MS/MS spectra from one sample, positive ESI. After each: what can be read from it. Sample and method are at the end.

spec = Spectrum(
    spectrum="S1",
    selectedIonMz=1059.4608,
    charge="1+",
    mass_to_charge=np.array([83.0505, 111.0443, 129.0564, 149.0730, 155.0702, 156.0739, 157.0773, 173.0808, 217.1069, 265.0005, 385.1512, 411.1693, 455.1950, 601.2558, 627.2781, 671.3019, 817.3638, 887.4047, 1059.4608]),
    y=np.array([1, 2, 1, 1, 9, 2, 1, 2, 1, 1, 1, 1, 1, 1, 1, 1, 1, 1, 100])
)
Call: Ion C48H76NaO24+, likely [M+Na]+ of C48H76O24; structure open. This ion alone may not settle the call. It comes off at 354 s.
Peak assignments: m/z 1059.4608 C48H76NaO24+ precursor; m/z 887.4047 C46H63O17+; m/z 817.3638 C40H58NaO16+; m/z 671.3019 C25H51O20+; m/z 627.2781 C32H44NaO11+; m/z 601.2558 C21H45O19+; m/z 455.1950 C22H31O10+; m/z 385.1512 C18H25O9+; m/z 217.1069 C10H17O5+; m/z 111.0443 C6H7O2+

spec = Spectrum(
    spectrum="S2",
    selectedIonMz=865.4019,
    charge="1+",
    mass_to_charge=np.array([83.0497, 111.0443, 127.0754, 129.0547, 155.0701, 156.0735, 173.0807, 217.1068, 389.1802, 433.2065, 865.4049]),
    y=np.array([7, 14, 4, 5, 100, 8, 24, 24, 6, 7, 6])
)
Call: Tentative composition C40H65O20+. It comes off at 355 s.
Peak assignments: m/z 865.4049 C40H65O20+ precursor; m/z 433.2065 C20H33O10+; m/z 389.1802 C18H29O9+; m/z 217.1068 C10H17O5+; m/z 129.0547 C6H9O3+; m/z 127.0754 C7H11O2+; m/z 111.0443 C6H7O2+; m/z 83.0497 C5H7O+

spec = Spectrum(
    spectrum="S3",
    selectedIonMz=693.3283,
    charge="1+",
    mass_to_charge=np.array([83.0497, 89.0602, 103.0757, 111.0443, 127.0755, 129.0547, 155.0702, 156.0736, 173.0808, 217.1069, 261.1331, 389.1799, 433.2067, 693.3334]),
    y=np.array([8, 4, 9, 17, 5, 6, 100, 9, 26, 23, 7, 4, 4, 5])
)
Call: Ion C32H53O16+, likely [M+H]+ of C32H52O16; structure open. It comes off at 356 s.
Peak assignments: m/z 693.3334 C32H53O16+ precursor; m/z 433.2067 C20H33O10+; m/z 389.1799 C18H29O9+; m/z 261.1331 C12H21O6+; m/z 217.1069 C10H17O5+; m/z 129.0547 C6H9O3+; m/z 127.0755 C7H11O2+; m/z 111.0443 C6H7O2+; m/z 103.0757 C5H11O2+; m/z 89.0602 C4H9O2+; m/z 83.0497 C5H7O+

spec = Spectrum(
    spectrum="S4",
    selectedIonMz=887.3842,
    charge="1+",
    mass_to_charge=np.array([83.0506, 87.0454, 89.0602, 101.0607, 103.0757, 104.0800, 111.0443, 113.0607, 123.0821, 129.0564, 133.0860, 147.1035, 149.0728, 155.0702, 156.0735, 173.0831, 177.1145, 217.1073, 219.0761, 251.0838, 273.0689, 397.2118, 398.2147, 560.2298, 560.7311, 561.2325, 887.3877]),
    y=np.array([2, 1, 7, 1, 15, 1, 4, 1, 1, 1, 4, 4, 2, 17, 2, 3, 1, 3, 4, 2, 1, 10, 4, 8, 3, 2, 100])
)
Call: Ion C40H64NaO20+, likely [M+Na]+ of C40H64O20; structure open. This ion alone may not settle the call. It comes off at 358 s.
Peak assignments: m/z 887.3877 C40H64NaO20+ precursor; m/z 217.1073 C10H17O5+; m/z 113.0607 C6H9O2+; m/z 111.0443 C6H7O2+; m/z 103.0757 C5H11O2+; m/z 101.0607 C5H9O2+; m/z 89.0602 C4H9O2+

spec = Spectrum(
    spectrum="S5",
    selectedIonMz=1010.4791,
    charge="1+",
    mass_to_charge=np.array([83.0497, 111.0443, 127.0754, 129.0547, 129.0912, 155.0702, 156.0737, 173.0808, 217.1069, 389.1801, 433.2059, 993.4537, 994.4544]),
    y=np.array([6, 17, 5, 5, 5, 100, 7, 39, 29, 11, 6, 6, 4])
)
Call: Tentative composition C46H76NO23+. It comes off at 358 s.
Peak assignments: m/z 994.4544 C45H72NO23+ (CH4 lost); m/z 993.4537 C46H73O23+ (NH3 lost); m/z 389.1801 C18H29O9+; m/z 217.1069 C10H17O5+; m/z 129.0912 C7H13O2+; m/z 129.0547 C6H9O3+; m/z 127.0754 C7H11O2+; m/z 111.0443 C6H7O2+; m/z 83.0497 C5H7O+

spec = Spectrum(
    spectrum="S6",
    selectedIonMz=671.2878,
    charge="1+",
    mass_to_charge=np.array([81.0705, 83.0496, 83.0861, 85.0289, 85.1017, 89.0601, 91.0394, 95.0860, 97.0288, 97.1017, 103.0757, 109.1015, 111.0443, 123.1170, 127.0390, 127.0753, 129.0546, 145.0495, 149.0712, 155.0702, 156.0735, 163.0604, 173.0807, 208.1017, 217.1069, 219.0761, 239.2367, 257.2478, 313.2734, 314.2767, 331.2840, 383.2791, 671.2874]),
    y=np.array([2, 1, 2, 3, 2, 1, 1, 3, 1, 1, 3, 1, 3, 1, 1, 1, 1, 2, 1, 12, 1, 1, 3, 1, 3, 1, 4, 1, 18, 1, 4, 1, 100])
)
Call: Ion C30H48NaO15+, likely [M+Na]+ of C30H48O15; structure open. This ion alone may not settle the call. It comes off at 359 s.
Peak assignments: m/z 671.2874 C30H48NaO15+ precursor; m/z 331.2840 C19H39O4+; m/z 313.2734 C19H37O3+; m/z 257.2478 C16H33O2+; m/z 239.2367 C16H31O+; m/z 217.1069 C10H17O5+; m/z 163.0604 C6H11O5+; m/z 145.0495 C6H9O4+; m/z 129.0546 C6H9O3+; m/z 127.0753 C7H11O2+; m/z 127.0390 C6H7O3+; m/z 123.1170 C9H15+; m/z 111.0443 C6H7O2+; m/z 109.1015 C8H13+; m/z 103.0757 C5H11O2+; m/z 97.1017 C7H13+; m/z 97.0288 C5H5O2+; m/z 95.0860 C7H11+; m/z 91.0394 C3H7O3+; m/z 89.0601 C4H9O2+; m/z 85.1017 C6H13+; m/z 85.0289 C4H5O2+; m/z 83.0861 C6H11+; m/z 83.0496 C5H7O+; m/z 81.0705 C6H9+

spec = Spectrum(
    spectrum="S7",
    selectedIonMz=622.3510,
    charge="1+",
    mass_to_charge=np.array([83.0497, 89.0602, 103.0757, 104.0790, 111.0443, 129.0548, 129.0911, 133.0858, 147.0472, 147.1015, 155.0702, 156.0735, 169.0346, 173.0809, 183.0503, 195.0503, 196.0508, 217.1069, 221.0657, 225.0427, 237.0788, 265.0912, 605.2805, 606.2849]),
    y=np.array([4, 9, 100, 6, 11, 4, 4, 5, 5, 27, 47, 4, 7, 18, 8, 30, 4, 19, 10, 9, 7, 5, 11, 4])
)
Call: Fragments with one fitting formula: 103.0757 C5H11O2+, 89.0602 C4H9O2+. No confident formula. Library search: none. It comes off at 361 s.

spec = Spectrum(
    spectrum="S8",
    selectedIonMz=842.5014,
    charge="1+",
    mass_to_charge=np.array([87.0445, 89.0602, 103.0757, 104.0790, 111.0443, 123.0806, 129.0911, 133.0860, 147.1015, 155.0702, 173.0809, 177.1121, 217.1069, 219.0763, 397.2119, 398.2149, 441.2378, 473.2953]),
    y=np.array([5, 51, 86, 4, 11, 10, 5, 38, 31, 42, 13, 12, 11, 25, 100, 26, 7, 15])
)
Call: Fragments with one fitting formula: 103.0757 C5H11O2+, 89.0602 C4H9O2+. No confident formula. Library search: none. It comes off at 362 s.

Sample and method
Organism or sample type: Homo sapiens
Instrument: Q Exactive
Preparation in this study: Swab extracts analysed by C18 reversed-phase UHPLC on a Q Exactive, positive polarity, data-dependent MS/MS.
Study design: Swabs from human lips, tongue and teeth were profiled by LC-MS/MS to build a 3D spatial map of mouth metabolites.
Method: C18 RP-UHPLC, Q Exactive, positive mode
Material: mouth swab
Study: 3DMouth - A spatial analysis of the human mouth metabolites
